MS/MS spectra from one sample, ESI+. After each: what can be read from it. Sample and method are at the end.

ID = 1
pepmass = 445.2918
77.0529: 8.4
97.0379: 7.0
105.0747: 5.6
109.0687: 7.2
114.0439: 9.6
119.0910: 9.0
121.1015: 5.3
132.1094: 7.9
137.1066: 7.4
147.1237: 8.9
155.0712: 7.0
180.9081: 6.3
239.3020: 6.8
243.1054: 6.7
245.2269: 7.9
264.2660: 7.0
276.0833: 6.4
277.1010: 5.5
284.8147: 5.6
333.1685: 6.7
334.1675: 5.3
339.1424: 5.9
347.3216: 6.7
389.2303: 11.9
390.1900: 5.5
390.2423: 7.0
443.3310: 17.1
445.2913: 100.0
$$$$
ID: Composition C25H42NaO5+; not identified further. Another ion of the same compound would help confirm this. It comes off at 9.1 min.

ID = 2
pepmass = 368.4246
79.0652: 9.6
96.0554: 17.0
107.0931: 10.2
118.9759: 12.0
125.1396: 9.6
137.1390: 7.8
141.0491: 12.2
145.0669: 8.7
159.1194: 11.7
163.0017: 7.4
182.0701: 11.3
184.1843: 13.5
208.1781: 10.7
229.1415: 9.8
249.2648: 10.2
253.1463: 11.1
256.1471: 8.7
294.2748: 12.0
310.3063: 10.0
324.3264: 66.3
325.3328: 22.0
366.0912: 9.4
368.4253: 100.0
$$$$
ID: Tentative composition C25H54N+. A better scan would help confirm this. Much of the strong signal is not assigned to this ion. It comes off at 9.4 min.

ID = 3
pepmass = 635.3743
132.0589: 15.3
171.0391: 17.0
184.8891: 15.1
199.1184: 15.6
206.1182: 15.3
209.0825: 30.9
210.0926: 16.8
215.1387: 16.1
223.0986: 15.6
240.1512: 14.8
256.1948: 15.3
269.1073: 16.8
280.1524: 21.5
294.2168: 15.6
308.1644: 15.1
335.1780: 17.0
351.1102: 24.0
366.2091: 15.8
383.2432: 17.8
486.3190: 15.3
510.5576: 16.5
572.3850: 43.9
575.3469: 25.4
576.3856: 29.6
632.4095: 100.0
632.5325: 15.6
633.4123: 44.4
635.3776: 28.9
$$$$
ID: Small ions: 171.0391 C6H7N2O4+. No confident formula. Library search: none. It comes off at 9.5 min.

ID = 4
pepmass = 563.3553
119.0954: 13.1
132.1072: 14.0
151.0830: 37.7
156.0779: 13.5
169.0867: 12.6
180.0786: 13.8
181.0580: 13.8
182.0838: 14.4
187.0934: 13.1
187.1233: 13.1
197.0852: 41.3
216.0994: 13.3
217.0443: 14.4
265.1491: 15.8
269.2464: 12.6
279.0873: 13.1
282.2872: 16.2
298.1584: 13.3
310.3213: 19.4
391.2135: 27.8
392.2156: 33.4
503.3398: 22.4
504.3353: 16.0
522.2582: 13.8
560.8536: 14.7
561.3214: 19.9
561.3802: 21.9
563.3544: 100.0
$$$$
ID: Tentative composition C30H52NaO8+. A better scan would help confirm this. It comes off at 9.6 min.

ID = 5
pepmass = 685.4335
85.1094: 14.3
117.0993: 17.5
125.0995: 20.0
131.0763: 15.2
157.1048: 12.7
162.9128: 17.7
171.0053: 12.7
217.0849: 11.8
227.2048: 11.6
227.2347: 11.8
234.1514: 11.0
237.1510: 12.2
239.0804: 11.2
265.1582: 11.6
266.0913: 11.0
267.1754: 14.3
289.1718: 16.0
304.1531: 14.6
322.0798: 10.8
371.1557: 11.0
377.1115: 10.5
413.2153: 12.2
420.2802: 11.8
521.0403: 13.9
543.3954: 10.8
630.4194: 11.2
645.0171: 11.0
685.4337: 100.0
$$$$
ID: Composition C42H63NaO4P+; not identified further. Another ion of the same compound would help confirm this. It comes off at 9.7 min.

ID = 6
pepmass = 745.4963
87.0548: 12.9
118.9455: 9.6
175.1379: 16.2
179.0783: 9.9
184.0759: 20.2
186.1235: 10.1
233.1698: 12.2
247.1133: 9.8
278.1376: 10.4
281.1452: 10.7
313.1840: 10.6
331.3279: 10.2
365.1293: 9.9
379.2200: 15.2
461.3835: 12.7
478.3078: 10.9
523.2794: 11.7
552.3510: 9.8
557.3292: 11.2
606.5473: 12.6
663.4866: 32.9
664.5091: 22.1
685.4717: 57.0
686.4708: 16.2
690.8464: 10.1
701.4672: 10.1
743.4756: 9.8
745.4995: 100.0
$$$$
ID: Small ions: 87.0548 C3H7N2O+. No confident formula. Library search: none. It comes off at 9.7 min.

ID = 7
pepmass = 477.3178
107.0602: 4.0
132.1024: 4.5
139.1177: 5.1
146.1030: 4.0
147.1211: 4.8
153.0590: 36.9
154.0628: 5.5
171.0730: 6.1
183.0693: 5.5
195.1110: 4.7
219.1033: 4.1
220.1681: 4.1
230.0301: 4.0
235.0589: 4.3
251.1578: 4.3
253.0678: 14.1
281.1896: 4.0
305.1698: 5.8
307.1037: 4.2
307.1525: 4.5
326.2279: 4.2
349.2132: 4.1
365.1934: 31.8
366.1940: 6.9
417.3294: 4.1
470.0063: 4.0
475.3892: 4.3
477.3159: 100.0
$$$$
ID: Small ions: 132.1024 C6H14NO2+, 107.0602 C6H7N2+. No confident formula. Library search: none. It comes off at 9.8 min.

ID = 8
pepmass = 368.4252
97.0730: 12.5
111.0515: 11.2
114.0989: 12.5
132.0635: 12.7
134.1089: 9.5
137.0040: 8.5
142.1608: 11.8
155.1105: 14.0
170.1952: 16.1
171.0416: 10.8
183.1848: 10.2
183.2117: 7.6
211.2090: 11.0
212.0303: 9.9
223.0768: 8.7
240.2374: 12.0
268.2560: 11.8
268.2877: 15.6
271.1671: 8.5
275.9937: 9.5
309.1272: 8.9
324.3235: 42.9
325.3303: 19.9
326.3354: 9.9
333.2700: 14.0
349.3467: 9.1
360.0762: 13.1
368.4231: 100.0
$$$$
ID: Tentative composition C25H54N+. Much of the strong signal is not assigned to this ion. It comes off at 9.8 min.

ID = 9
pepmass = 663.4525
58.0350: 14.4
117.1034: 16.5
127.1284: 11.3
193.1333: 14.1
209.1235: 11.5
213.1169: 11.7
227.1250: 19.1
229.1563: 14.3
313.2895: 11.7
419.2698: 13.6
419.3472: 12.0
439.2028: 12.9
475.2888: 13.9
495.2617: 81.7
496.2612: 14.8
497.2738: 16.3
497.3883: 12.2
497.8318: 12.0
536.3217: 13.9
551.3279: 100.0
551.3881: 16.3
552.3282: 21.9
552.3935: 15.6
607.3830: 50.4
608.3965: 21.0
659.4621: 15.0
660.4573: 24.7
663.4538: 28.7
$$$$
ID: [M+H]+ of C42H63O4P; a weak lead is Tris(2,4-di-tert-butylphenyl)phosphate, CC(C)(C)c1ccc(OP(=O)(Oc2ccc(C(C)(C)C)cc2C(C)(C)C)Oc2ccc(C(C)(C)C)cc2C(C)(C)C)c(C(C)(C)C)c1 or something close to it. It comes off at 9.8 min.

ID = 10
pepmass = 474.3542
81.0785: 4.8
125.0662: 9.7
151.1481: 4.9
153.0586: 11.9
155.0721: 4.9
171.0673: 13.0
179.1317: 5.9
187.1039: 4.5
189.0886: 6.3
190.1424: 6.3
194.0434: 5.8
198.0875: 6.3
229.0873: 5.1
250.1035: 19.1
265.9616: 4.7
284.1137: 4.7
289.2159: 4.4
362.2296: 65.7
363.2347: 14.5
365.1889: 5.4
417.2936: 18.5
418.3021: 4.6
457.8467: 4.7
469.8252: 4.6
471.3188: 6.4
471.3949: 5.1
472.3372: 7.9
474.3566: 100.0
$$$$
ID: Tentative composition C29H48NO4+. A better scan would help confirm this. It comes off at 9.9 min.

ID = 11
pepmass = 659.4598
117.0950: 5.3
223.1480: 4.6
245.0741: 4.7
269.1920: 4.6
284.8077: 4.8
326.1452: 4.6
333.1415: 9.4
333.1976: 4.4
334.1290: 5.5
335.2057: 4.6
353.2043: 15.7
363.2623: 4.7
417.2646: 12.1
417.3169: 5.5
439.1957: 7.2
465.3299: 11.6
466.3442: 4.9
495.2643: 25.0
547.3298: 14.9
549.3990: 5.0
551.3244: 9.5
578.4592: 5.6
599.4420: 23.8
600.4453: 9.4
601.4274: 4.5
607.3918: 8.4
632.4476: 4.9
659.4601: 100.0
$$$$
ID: Losses from the precursor: HCN to 632.4476, C2H4O2 to 599.4420. No confident formula. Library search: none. It comes off at 9.9 min.

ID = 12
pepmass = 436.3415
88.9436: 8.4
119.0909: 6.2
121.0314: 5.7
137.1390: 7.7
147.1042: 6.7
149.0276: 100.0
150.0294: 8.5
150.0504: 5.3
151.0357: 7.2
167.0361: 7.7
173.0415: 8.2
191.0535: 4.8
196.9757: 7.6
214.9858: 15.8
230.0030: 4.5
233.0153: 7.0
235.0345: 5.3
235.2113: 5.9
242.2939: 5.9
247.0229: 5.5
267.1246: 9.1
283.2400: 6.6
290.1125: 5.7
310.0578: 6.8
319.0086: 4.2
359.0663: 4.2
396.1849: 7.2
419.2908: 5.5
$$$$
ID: Tentative composition C26H46NO4+. Much of the strong signal is not assigned to this ion. It comes off at 9.9 min.

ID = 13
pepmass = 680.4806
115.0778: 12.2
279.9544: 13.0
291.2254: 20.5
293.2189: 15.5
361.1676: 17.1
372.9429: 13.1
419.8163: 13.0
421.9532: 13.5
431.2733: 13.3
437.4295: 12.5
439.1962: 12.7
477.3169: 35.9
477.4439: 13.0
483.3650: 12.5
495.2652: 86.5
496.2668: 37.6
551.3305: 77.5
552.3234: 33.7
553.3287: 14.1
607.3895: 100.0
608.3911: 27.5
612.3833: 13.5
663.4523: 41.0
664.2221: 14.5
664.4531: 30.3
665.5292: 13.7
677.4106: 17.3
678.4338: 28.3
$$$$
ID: Tentative composition C42H67NO4P+. It comes off at 9.9 min.
Assigned peaks: 483.3650 = C35H47O+ | 495.2652 = C30H40O4P+ | 551.3305 = C34H48O4P+ | 552.3234 = C33H47NO4P+ | 607.3895 = C38H56O4P+ | 663.4523 = C42H64O4P+

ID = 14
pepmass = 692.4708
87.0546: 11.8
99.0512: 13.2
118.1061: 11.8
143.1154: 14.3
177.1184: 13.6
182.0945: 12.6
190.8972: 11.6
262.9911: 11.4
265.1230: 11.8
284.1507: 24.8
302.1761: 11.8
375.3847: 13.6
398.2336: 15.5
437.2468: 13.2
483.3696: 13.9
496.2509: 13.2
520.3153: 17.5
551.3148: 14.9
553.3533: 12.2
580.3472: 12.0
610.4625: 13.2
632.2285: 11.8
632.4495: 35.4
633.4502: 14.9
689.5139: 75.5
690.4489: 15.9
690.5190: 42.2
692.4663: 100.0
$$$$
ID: Losses from the precursor: C2H4O2 to 632.4495. Small ions: 87.0546 C3H7N2O+. No confident formula. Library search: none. It comes off at 10.1 min.

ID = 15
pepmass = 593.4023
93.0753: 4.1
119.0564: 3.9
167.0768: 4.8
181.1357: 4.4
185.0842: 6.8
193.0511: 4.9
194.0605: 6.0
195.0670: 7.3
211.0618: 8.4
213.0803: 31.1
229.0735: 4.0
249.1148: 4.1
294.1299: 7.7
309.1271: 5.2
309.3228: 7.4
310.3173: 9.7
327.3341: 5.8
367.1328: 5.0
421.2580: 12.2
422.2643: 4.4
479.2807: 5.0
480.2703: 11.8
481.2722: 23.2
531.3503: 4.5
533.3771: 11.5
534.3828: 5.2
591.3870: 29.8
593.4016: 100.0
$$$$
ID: Tentative composition C32H58NaO8+. A better scan would help confirm this. It comes off at 10.2 min.

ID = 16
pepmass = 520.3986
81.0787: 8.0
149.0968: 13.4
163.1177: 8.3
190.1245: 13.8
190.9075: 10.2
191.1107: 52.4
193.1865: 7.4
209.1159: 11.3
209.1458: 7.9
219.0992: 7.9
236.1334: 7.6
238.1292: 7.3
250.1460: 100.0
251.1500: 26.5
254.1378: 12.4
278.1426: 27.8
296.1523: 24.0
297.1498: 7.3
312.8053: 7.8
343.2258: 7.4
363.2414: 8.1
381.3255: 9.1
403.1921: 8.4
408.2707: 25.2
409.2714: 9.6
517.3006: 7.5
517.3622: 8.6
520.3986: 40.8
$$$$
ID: Tentative composition C31H54NO5+. A better scan would help confirm this. It comes off at 10.3 min.

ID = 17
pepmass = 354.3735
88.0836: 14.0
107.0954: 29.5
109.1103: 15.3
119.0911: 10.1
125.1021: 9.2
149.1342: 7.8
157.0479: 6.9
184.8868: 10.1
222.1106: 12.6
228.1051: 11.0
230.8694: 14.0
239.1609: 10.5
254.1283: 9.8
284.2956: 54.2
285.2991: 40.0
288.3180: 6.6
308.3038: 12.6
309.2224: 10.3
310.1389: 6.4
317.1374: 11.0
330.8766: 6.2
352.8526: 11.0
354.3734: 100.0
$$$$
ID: Tentative composition C23H48NO+. A better scan would help confirm this. Much of the strong signal is not assigned to this ion. It comes off at 10.4 min.

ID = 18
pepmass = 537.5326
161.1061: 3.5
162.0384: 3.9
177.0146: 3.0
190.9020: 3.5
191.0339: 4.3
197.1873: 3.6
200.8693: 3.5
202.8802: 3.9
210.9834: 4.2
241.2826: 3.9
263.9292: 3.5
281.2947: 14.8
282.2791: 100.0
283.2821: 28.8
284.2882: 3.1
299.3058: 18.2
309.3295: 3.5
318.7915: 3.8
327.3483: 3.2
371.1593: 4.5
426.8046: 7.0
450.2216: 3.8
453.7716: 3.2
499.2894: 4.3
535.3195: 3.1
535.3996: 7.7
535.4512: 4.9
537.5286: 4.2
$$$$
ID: Likely formula C34H68N2O2 ([M+H]+, ion C34H69N2O2+). A better scan would help confirm this. It comes off at 10.8 min.
Structure candidates for C34H68N2O2 [M+H]+, most likely first: N-[2-(hexadecanoylamino)ethyl]hexadecanamide, CCCCCCCCCCCCCCCC(=O)NCCNC(=O)CCCCCCCCCCCCCCC: 26% | 2-hexyl-N-[2-(2-hexyldecanoylamino)ethyl]decanamide, CCCCCCCCC(CCCCCC)C(=O)NCCNC(=O)C(CCCCCC)CCCCCCCC: 4% | none of these: 70%
Assigned peaks: 281.2947 = C18H37N2+ | 282.2791 = C18H36NO+ | 299.3058 = C18H39N2O+

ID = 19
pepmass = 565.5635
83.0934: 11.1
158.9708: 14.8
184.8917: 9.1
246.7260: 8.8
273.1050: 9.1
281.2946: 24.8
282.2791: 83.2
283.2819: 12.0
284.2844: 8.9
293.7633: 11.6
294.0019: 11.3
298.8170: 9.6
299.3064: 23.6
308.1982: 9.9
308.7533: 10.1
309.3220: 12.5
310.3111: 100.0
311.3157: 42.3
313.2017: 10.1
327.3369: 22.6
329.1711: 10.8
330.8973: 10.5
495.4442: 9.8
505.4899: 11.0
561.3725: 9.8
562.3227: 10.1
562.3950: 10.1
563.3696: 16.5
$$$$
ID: [M+H]+ of C36H72N2O2; a weak lead is N-[2-(hexadecanoylamino)ethyl]octadecanamide, CCCCCCCCCCCCCCCCCC(=O)NCCNC(=O)CCCCCCCCCCCCCCC or something close to it. A better scan would help confirm this. It comes off at 10.9 min.
Structure candidates for C36H72N2O2 [M+H]+, most likely first: N-[2-(hexadecanoylamino)ethyl]octadecanamide, CCCCCCCCCCCCCCCCCC(=O)NCCNC(=O)CCCCCCCCCCCCCCC: 67% | none of these: 33%
Assigned peaks: 281.2946 = C18H37N2+ | 282.2791 = C18H36NO+ | 299.3064 = C18H39N2O+ | 310.3111 = C20H40NO+ | 327.3369 = C20H43N2O+

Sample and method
Sample origin: Mus musculus
Instrument: maXis
Study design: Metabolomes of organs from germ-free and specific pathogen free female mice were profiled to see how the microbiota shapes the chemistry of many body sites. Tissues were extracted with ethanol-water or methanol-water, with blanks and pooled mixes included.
This injection: method: extraction ethanol-water (9:1); C18 positive ESI; genotype: germ free; health: healthy; sex: female; extract: ethanol-water (9:1)
Project: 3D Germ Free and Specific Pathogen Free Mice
Keywords: mouse
